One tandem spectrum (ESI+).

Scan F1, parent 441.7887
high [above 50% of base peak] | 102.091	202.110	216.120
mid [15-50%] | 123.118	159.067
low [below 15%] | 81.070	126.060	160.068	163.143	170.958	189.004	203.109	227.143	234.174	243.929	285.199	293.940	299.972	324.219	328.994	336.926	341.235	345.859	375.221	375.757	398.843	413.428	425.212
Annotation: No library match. Formula: undetermined. By mass alone: 163.143 C7H19N2O2+, 123.118 C9H15+. It comes off at 3.1 min.

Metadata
Species: Homo sapiens
Instrument: maXis
This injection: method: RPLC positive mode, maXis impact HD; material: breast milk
Data set: human breast milk metabolomics (positive mode)
